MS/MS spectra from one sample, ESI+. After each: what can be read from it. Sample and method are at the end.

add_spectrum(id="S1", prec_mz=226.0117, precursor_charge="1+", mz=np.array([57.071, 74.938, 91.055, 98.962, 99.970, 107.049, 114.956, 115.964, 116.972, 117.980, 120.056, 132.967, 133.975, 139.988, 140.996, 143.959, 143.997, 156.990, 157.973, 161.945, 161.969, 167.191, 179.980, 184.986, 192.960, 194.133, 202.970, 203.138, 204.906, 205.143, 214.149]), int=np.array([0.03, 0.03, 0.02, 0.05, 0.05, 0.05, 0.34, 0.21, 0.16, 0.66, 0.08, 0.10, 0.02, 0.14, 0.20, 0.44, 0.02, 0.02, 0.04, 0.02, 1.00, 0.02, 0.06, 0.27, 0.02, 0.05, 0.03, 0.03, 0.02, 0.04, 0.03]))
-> Reads as inorganic or metal-containing ion. Estimated probability 0.80. tR 14.8 min.

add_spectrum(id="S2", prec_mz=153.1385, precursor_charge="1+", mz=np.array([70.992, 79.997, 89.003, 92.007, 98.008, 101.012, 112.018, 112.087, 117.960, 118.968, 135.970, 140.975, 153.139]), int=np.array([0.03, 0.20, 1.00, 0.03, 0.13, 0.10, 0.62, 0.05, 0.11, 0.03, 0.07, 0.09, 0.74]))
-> Composition C9H17N2+; not identified further. This ion alone may not settle the call. Much of the strong signal is not assigned to this ion. tR 14.9 min.

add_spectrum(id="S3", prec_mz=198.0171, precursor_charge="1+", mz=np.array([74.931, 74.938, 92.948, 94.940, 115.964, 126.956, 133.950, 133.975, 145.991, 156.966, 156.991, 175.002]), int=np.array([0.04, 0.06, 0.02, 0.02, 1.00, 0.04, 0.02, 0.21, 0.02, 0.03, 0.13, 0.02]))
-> Reads as inorganic or metal-containing ion. Estimated probability 0.80. tR 14.8 min.

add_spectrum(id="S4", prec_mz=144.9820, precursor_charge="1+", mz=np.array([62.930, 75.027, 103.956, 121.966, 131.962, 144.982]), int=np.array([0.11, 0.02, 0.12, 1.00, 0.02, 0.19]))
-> Reads as inorganic or metal-containing ion. Estimated probability 0.80. tR 14.8 min.

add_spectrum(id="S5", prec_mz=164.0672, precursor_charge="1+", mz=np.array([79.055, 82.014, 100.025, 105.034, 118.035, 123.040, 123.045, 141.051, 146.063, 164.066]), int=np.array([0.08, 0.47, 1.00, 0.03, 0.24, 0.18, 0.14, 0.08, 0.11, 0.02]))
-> Reads as magnesium adduct ion (MgC6H10N3O+). Estimated probability 0.56. tR 14.2 min.

add_spectrum(id="S6", prec_mz=209.0951, precursor_charge="1+", mz=np.array([72.045, 78.985, 84.960, 96.996, 117.960, 120.048, 138.058, 145.079, 146.063, 150.022, 164.074, 173.074, 181.100, 191.085, 192.069, 209.095]), int=np.array([0.59, 0.03, 0.02, 0.07, 0.04, 0.30, 0.25, 0.03, 0.05, 0.04, 0.09, 0.67, 0.08, 0.27, 1.00, 0.91]), ion=["C3H6NO+", "", "", "CH5O3S+", "", "C4H10NOS+", "C4H12NO2S+", "", "C6H12NOS+", "", "C6H14NO2S+", "C7H13N2OS+", "C6H17N2O2S+", "C7H15N2O2S+", "C7H14NO3S+", "precursor"])
-> Ion formula probably C7H17N2O3S+. This spectrum alone may not be enough to confirm it. Estimated probability 0.84. tR 14.1 min.

add_spectrum(id="S7", prec_mz=343.2657, precursor_charge="1+", mz=np.array([55.055, 57.071, 67.055, 69.071, 77.006, 81.070, 83.086, 85.102, 93.070, 95.016, 95.086, 97.102, 109.102, 111.117, 113.845, 117.037, 118.032, 123.117, 131.052, 143.052, 145.068, 157.068, 161.063, 187.115, 235.063, 247.241, 249.257, 253.074, 279.053, 297.064, 301.141, 301.219, 302.144, 307.245, 325.256, 343.266]), int=np.array([0.14, 0.07, 0.44, 0.30, 0.36, 0.70, 0.29, 0.05, 0.06, 0.55, 0.74, 0.20, 0.27, 0.09, 0.05, 0.15, 0.08, 0.13, 0.08, 0.07, 0.06, 0.15, 0.10, 0.06, 0.05, 0.07, 0.05, 0.10, 0.14, 0.17, 0.15, 0.07, 1.00, 0.12, 0.71, 0.32]), ion=["C4H7+", "C4H9+", "C5H7+", "C5H9+", "C2H5OS+", "C6H9+", "C6H11+", "C6H13+", "C7H9+", "C2H7O2S+", "C7H11+", "C7H13+", "C8H13+", "C8H15+", "", "C5H9OS+", "", "C9H15+", "C6H11OS+", "C7H11OS+", "C7H13OS+", "C8H13OS+", "C7H13O2S+", "", "", "", "", "", "", "", "", "C17H33O2S+", "", "C20H35S+", "C20H37OS+", "precursor"])
-> Ion formula probably C20H39O2S+. A better scan would help confirm this. Estimated probability 0.72. tR 14.8 min.
Candidates for C20H38O2S [M+H]+, with the chance of each: CCCCCC=CCC=CCCCCCCCCS(=O)CCO (in silico), p=11%; not listed, p=89%

add_spectrum(id="S8", prec_mz=415.2242, precursor_charge="1+", mz=np.array([55.055, 66.001, 67.055, 81.070, 93.070, 95.086, 97.045, 97.102, 98.985, 107.086, 109.102, 119.086, 121.101, 123.117, 131.086, 133.101, 135.117, 145.101, 147.117, 149.133, 155.010, 157.096, 161.133, 163.148, 173.132, 175.149, 177.164, 187.148, 191.011, 216.775, 216.788, 243.210, 246.218, 261.221, 345.664, 351.293]), int=np.array([0.05, 0.05, 0.11, 0.17, 0.14, 0.15, 0.05, 0.07, 0.16, 0.16, 0.09, 0.08, 0.20, 0.07, 0.07, 0.08, 0.23, 0.09, 0.06, 0.19, 0.79, 0.05, 0.09, 0.14, 0.18, 0.07, 0.07, 0.07, 0.05, 0.11, 0.09, 0.32, 0.05, 1.00, 0.05, 0.07]), ion=["C4H7+", "", "C5H7+", "C6H9+", "C7H9+", "C7H11+", "", "C7H13+", "H4O4P+", "C8H11+", "C8H13+", "C9H11+", "C9H13+", "C9H15+", "C10H11+", "C10H13+", "C10H15+", "C11H13+", "C11H15+", "C11H17+", "C3H8O5P+", "", "C12H17+", "C12H19+", "C13H17+", "C13H19+", "C13H21+", "C14H19+", "C6H8O5P+", "", "", "", "", "C18H29O+", "", ""])
-> Ion formula probably C21H36O6P+. This ion alone may not settle the call. Estimated probability 0.88. tR 14.2 min.

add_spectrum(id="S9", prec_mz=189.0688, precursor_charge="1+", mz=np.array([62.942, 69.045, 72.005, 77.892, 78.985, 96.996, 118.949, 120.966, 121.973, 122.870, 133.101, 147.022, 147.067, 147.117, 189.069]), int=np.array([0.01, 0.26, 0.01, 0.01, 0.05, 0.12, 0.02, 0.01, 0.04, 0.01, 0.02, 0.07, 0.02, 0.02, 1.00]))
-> Mass differences fit C3H6 to 147.022. Low-mass fragments fit 69.045 C3H5N2+. tR 14.1 min.

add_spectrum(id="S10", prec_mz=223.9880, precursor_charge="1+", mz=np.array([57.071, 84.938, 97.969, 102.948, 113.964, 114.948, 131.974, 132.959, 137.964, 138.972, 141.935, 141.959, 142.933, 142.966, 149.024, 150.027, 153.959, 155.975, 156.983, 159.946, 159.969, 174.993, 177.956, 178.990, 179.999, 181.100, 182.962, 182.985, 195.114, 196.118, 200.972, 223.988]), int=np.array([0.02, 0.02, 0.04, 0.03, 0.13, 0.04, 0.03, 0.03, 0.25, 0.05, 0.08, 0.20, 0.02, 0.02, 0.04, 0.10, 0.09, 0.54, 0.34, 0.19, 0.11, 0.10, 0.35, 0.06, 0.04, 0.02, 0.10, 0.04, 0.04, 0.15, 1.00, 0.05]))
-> Reads as inorganic or metal-containing ion. Estimated probability 0.80. tR 14.8 min.

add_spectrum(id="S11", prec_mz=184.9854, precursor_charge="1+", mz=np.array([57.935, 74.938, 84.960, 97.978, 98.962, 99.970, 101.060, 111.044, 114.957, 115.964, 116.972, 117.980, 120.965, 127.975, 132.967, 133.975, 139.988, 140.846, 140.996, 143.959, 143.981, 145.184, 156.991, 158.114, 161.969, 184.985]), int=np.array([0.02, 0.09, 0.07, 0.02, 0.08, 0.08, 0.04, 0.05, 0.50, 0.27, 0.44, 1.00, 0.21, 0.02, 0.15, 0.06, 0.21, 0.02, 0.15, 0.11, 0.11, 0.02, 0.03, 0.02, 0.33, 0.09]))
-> Reads as inorganic or metal-containing ion. Estimated probability 0.80. tR 14.7 min.

add_spectrum(id="S12", prec_mz=85.0765, precursor_charge="1+", mz=np.array([54.986, 57.020, 57.046, 58.029, 58.066, 68.050, 81.110, 85.077]), int=np.array([0.02, 0.03, 0.03, 0.05, 0.11, 0.14, 0.03, 1.00]), ion=["", "", "C2H5N2+", "", "C3H8N+", "C4H6N+", "", "precursor"])
-> Ion C4H9N2+, likely [M+H]+ of C4H8N2; structure open. Estimated probability 0.80. tR 14.9 min.

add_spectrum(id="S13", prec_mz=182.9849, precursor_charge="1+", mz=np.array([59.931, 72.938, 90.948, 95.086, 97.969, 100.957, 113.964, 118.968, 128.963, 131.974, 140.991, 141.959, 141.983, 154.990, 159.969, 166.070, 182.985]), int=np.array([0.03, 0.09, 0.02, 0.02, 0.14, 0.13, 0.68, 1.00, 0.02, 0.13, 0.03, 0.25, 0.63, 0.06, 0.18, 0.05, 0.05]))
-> Reads as inorganic or metal-containing ion. Estimated probability 0.80. tR 14.9 min.

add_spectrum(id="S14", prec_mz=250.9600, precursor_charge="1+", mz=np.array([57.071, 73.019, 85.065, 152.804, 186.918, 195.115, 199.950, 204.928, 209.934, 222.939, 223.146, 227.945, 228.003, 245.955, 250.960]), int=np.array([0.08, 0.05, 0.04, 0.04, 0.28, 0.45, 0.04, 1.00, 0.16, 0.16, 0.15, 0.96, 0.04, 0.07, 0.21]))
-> Reads as inorganic or metal-containing ion. Estimated probability 0.80. tR 14.2 min.

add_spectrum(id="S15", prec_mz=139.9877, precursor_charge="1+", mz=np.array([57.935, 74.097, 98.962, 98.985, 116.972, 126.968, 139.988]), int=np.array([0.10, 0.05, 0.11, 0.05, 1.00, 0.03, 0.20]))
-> Reads as nickel adduct ion (NiC4H6N2+). Estimated probability 0.60. tR 14.2 min.

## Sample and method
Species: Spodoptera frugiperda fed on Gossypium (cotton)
Mass spectrometer: Q Exactive
Preparation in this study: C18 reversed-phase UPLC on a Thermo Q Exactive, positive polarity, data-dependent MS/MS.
Sample: method: C18 reversed phase UPLC, positive mode, Q Exactive; material: larval faeces
Project: Massive Cotton pos gutcontent faeces
Accession: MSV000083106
